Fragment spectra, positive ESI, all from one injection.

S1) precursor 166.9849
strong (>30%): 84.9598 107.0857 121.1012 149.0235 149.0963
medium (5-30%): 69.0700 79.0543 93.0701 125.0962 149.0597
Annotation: No confident match or formula. tR 0.4 min.

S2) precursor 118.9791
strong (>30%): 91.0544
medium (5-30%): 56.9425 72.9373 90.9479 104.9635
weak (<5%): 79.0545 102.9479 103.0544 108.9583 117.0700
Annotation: Losses from the precursor: C2H4 to 90.9479. tR 0.4 min.

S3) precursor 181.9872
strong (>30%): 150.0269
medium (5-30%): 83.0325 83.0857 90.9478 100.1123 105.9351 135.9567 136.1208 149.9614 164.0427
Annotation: Likely iron adduct ion: FeC3H10O5+. A better scan would help confirm this. tR 0.3 min.

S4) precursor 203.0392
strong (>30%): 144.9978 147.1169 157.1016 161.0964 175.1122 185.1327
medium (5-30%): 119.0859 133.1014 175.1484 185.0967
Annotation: Not annotated. tR 0.4 min.

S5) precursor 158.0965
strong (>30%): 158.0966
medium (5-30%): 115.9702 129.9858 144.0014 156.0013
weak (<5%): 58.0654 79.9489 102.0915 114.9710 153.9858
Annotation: No confident match or formula. tR 0.4 min.

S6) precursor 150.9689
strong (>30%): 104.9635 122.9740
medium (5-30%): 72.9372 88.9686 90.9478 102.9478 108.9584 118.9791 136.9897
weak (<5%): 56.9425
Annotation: Reads as inorganic or metal-containing ion. tR 0.4 min.

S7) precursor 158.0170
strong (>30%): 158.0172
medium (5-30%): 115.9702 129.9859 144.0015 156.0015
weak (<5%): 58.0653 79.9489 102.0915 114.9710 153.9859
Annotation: Reads as metal adduct ion. tR 0.4 min.

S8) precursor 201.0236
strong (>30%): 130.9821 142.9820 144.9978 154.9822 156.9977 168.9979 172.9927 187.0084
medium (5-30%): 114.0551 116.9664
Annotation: Losses from the precursor: C2H4 to 172.9927, CH4O to 168.9979, C2H6O to 154.9822. tR 0.4 min.

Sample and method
Instrument: Q Exactive HF
Preparation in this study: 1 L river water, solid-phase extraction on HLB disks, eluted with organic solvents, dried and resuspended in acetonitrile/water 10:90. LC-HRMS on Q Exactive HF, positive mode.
Setting: river, Luxembourg monitoring
Material: river surface water
Extract: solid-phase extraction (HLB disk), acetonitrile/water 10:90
Method: LC-HRMS Q Exactive HF, positive mode
Data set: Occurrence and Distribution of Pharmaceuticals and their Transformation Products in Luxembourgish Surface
